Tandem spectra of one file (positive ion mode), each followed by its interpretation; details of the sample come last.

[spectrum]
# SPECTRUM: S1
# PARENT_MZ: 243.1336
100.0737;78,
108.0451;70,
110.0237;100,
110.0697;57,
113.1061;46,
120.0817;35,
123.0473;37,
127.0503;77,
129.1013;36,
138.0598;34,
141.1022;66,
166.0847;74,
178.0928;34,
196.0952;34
Ion formula probably C11H19N2O4+. Another ion of the same compound would help confirm this. Confidence 0.75. RT = 37 s.
Peak assignments: 196.0952: C10H14NO3+ loss of CH5NO; 166.0847: C9H12NO2+ loss of C2H7NO2; 141.1022: C7H13N2O+ loss of C4H6O3; 129.1013: C6H13N2O+ loss of C5H6O3; 127.0503: C5H7N2O2+ loss of C6H12O2; 120.0817: C8H10N+ loss of C3H9NO4; 113.1061: C6H13N2+ loss of C5H6O4; 110.0237: C5H4NO2+ loss of C6H15NO2; 108.0451: C6H6NO+ loss of C5H13NO3

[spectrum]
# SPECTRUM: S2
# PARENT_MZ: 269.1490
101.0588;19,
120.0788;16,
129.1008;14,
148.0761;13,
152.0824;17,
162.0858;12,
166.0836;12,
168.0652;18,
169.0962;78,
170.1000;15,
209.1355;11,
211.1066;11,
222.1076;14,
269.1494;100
Ranked ion formulas (unconfirmed): C13H21N2O4+ 0.23. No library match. RT = 38 s

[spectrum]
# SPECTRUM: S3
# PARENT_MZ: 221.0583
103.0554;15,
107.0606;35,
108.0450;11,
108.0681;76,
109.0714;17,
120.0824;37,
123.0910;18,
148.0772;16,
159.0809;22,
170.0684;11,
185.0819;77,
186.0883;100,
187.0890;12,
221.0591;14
Ion C10H10ClN4+, likely [M+H]+ of C10H9ClN4; structure open. This scan alone may not settle the call. Confidence 0.77. RT = 38 s.
Peak assignments: 221.0591: precursor; 185.0819: C10H9N4+ loss of HCl; 107.0606: C6H7N2+ loss of C4H3ClN2

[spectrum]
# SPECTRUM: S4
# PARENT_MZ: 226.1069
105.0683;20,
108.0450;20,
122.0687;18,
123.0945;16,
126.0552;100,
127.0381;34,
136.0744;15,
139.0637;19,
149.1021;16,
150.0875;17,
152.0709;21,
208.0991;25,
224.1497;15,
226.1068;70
Ion C11H16NO4+, likely [M+H]+ of C11H15NO4; structure open. RT = 40 s

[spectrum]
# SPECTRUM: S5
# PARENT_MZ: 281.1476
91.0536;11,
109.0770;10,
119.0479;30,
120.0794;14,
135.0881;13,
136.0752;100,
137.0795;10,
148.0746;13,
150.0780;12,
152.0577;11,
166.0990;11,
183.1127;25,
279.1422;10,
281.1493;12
Ion C14H21N2O4+, likely [M+H]+ of C14H20N2O4; structure open. This scan alone may not settle the call. Confidence 0.73. RT = 42 s.
Peak assignments: 281.1493: precursor; 183.1127: C9H15N2O2+ loss of C5H6O2; 148.0746: C9H10NO+ loss of C5H11NO3; 136.0752: C8H10NO+ loss of C6H11NO3; 120.0794: C8H10N+ loss of C6H11NO4; 119.0479: C8H7O+ loss of C6H14N2O3; 109.0770: C6H9N2+ loss of C8H12O4; 91.0536: C7H7+ loss of C7H14N2O4

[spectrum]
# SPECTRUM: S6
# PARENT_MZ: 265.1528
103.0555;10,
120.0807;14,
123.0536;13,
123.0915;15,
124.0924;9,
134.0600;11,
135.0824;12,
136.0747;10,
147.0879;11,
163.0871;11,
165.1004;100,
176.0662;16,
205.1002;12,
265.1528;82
Ion formula probably C14H21N2O3+. This spectrum alone may not be enough to confirm it. RT = 51 s

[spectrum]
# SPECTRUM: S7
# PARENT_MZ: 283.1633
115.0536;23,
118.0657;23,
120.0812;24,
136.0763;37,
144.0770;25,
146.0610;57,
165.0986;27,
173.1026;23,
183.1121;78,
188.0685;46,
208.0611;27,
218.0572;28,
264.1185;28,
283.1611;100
Formula: undetermined. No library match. RT = 52 s

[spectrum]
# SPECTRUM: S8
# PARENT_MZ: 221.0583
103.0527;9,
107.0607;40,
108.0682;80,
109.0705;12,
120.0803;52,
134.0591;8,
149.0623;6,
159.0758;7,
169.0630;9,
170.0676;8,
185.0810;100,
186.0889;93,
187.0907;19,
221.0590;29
Ion C10H10ClN4+, likely [M+H]+ of C10H9ClN4; structure open. Confidence 0.89. RT = 61 s.
Possible structures for C10H9ClN4 [M+H]+ (probability): 4-N-(6-chloropyridazin-3-yl)benzene-1,4-diamine, Nc1ccc(Nc2ccc(Cl)nn2)cc1: 0.27; 4-N-(5-chloropyrimidin-2-yl)benzene-1,4-diamine, Nc1ccc(Nc2ncc(Cl)cn2)cc1: 0.04; Nc1ccc(Nc2nccc(Cl)n2)cc1 (in silico): 0.03; none of these: 0.66
Peak assignments: 221.0590: precursor; 185.0810: C10H9N4+ loss of HCl; 120.0803: C8H10N+ loss of C2ClN3; 107.0607: C6H7N2+ loss of C4H3ClN2; 103.0527: C8H7+ loss of C2H3ClN4

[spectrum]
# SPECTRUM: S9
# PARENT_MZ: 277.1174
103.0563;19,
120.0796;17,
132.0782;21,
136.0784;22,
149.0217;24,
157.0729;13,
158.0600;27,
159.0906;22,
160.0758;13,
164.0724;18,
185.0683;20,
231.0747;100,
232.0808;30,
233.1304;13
Tentatively Oxagrelate, CCOC(=O)c1c(C)cc2c(CO)n[nH]c(=O)c2c1C (C14H16N2O4, [M+H]+). Confidence 0.58. RT = 61 s.
Possible structures for C14H16N2O4 [M+H]+ (probability): Oxagrelate, CCOC(=O)c1c(C)cc2c(CO)n[nH]c(=O)c2c1C: 0.58; none of these: 0.42
Peak assignments: 231.0747: C12H11N2O3+ loss of C2H6O; 160.0758: C10H10NO+ loss of C4H7NO3; 159.0906: C10H11N2+ loss of C4H6O4; 158.0600: C10H8NO+ loss of C4H9NO3; 149.0217: C8H5O3+ loss of C6H12N2O; 120.0796: C8H10N+ loss of C6H7NO4

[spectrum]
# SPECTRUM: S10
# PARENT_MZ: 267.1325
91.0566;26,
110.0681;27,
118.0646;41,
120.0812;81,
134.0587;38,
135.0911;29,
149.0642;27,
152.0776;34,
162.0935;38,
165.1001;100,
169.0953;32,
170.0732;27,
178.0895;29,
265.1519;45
Mass differences fit C5H8O4 to 135.0911. Low-mass fragments fit 135.0911 C8H11N2+, 120.0812 C8H10N+, 118.0646 C8H8N+. Formula: undetermined. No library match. RT = 62 s

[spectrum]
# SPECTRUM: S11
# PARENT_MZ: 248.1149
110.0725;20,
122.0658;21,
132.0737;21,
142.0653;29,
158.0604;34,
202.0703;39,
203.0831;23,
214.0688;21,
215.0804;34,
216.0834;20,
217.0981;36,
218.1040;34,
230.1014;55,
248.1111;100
Mass differences fit CH2O to 218.1040. Low-mass fragments fit 142.0653 C10H8N+. Formula: undetermined. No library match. RT = 63 s

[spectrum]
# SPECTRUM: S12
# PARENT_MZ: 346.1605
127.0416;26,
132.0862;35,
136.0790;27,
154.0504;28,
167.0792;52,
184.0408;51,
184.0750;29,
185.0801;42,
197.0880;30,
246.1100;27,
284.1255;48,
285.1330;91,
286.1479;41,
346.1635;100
Formula: undetermined. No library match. RT = 67 s

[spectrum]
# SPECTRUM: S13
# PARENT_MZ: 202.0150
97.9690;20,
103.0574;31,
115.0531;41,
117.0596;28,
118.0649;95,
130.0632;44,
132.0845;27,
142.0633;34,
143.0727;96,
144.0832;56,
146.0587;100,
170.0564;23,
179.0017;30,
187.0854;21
Ion formula probably C10H4NO4+. Possibly formed in the source. Much of the strong signal is not assigned to this ion. RT = 72 s

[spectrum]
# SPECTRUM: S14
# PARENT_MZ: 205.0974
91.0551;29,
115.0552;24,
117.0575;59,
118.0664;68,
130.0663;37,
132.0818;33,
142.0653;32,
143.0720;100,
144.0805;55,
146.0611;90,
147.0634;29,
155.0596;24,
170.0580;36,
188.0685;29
Ion formula probably C11H13N2O2+. This spectrum alone may not be enough to confirm it. RT = 79 s

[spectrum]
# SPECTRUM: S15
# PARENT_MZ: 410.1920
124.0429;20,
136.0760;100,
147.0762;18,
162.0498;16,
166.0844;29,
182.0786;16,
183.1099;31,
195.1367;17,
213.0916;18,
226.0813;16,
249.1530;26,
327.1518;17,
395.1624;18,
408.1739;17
Low-mass fragments fit 136.0760 C8H10NO+. Formula: undetermined. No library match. RT = 80 s

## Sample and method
Listed for the study as a whole: Homo sapiens, Rattus norvegicus
MS platform: maXis
Preparation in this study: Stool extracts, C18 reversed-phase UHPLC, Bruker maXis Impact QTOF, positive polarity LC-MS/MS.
Run details: material: stool; method: C18 RP-UHPLC, positive mode, Bruker maXis Impact
Title: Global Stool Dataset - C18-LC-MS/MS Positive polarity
